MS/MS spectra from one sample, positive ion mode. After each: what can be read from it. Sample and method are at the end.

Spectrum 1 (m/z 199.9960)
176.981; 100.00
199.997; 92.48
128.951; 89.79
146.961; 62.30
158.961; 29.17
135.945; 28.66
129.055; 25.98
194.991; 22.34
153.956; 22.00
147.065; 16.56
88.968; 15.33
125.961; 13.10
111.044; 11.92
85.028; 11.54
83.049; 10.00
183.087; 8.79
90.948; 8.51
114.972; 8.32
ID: Likely inorganic or metal-containing ion. tR 66 s.

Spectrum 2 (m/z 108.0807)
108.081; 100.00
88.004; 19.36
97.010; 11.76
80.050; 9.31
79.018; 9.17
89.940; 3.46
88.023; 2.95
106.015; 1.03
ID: Likely formula C7H9N ([M+H]+, ion C7H10N+). tR 65 s.

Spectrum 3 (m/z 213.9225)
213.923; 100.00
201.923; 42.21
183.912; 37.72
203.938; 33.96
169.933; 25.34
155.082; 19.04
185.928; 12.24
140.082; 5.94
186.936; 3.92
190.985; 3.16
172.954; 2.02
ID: Likely inorganic or metal-containing ion. tR 65 s.

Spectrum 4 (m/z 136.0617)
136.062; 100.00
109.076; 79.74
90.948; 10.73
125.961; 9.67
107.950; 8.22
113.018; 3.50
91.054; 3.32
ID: Best ion formula, uncertain: C5H6N5+. tR 81 s.

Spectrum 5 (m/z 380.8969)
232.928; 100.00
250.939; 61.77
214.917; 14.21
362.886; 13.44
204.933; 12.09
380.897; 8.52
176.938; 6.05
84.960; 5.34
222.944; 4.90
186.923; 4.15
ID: Likely inorganic or metal-containing ion. tR 53 s.

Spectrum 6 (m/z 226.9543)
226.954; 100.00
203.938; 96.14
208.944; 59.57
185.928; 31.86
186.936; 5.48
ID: Likely inorganic or metal-containing ion. tR 66 s.

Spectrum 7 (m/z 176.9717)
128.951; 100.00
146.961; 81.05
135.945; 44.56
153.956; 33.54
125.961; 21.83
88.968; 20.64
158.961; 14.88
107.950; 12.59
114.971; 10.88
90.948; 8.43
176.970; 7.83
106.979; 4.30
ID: Likely inorganic or metal-containing ion. tR 80 s.

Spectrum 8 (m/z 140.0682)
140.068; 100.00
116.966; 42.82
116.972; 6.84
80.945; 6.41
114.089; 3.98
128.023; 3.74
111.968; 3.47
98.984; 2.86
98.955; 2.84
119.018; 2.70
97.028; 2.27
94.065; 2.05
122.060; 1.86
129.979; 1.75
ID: Likely inorganic or metal-containing ion. tR 83 s.

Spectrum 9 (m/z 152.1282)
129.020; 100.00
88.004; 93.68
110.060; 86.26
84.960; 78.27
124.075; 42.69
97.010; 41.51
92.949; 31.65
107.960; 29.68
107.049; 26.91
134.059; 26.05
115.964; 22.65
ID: Best ion formula, uncertain: C6H18NO3+. This ion alone may not settle the call. tR 106 s.

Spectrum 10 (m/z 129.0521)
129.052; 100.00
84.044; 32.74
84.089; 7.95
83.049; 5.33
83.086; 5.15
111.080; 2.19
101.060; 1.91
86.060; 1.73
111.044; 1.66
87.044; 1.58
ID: Best ion formula, uncertain: C4H10NaO3+. tR 87 s.

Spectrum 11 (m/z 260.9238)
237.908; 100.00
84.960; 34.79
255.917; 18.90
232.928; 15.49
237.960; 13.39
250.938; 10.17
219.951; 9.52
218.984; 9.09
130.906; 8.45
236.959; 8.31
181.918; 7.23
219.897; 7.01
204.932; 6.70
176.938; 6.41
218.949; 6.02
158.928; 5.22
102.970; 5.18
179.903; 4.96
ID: Likely inorganic or metal-containing ion. tR 46 s.

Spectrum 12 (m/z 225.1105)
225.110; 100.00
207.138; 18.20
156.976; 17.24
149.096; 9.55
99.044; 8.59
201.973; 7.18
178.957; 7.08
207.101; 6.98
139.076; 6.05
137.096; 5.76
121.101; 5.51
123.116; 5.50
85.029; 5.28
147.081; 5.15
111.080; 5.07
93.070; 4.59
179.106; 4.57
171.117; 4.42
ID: Neutral losses: H2O to 207.101. Small ions: 171.117 C13H15+, 137.096 C9H13O+, 123.116 C9H15+, 121.101 C9H13+, 93.070 C7H9+, 85.029 C4H5O2+. Formula: undetermined. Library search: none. tR 107 s.

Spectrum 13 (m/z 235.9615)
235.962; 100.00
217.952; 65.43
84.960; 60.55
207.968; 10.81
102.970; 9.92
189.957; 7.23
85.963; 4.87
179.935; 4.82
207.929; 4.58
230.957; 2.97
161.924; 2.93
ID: Likely inorganic or metal-containing ion. tR 47 s.

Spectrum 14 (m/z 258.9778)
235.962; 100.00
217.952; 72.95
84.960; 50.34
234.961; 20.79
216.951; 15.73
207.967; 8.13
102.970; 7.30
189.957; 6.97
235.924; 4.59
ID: Likely inorganic or metal-containing ion. tR 50 s.

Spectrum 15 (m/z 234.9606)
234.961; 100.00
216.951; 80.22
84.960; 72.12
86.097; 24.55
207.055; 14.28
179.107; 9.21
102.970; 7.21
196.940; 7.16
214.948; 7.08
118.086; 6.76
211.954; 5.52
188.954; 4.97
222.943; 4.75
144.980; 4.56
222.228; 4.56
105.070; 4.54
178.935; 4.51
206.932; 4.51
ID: Likely inorganic or metal-containing ion. tR 55 s.

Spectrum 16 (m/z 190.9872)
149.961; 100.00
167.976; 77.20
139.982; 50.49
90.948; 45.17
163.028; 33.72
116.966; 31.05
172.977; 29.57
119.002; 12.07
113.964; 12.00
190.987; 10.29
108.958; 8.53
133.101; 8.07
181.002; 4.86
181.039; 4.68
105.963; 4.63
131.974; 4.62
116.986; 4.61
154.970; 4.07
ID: Likely inorganic or metal-containing ion. tR 108 s.

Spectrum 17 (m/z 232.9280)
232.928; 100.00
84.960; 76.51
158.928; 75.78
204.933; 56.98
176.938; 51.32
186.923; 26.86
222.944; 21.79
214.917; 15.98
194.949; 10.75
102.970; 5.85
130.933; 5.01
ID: Likely inorganic or metal-containing ion. tR 47 s.

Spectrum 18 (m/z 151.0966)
89.060; 100.00 C4H9O2+ from *CCOCCO
109.076; 8.34
ID: [M+H]+ of C6H14O4, probably Triethylene glycol, OCCOCCOCCO. Likely class: Organooxygen compounds. tR 87 s.
Possible structures for C6H14O4 [M+H]+ (probability): Triethylene glycol, OCCOCCOCCO: 0.78 | something else: 0.22

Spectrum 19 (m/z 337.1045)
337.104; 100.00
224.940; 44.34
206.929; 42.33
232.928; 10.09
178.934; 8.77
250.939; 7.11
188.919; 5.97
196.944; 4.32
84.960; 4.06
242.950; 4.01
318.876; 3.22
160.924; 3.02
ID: Composition C18H18NaO5+; not identified further. This ion alone may not settle the call. tR 46 s.

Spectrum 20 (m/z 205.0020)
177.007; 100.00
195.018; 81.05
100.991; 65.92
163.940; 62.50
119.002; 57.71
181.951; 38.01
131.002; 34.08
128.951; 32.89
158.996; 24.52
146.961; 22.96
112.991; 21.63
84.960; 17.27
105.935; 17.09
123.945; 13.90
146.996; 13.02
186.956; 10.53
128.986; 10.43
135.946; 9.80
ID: Probably not a sample metabolite as such: iron adduct ion, FeC3H9N4O3+. tR 105 s.

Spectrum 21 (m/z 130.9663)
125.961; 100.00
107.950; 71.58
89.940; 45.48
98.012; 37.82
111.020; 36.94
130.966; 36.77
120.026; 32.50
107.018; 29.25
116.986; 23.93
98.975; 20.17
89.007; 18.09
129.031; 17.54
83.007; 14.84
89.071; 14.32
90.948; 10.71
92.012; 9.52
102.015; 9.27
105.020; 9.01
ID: Formula: undetermined. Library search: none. tR 66 s.

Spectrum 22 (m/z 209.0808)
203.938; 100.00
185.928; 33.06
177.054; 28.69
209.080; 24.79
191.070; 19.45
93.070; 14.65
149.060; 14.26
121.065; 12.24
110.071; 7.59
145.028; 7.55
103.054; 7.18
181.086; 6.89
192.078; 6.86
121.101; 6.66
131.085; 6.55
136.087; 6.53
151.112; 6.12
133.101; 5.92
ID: Composition C11H13O4+; not identified further. tR 61 s.

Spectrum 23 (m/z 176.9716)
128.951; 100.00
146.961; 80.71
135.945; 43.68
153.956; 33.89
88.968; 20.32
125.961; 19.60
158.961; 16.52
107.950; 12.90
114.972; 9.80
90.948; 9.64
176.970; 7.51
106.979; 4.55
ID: Likely inorganic or metal-containing ion. tR 23 s.

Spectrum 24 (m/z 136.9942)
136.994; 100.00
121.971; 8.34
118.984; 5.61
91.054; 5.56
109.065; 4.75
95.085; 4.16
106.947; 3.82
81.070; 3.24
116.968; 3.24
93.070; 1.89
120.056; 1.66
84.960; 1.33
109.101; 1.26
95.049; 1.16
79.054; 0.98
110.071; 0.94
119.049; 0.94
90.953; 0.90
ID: Neutral losses: H2O to 118.984, C2H6O to 90.953. Formula: undetermined. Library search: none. tR 59 s.

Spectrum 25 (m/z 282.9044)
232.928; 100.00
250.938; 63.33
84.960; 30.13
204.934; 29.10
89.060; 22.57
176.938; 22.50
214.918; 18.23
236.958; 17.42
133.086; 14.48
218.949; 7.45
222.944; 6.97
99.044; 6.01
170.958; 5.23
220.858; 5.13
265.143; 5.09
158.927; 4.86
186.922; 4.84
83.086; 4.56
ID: Likely inorganic or metal-containing ion. tR 55 s.
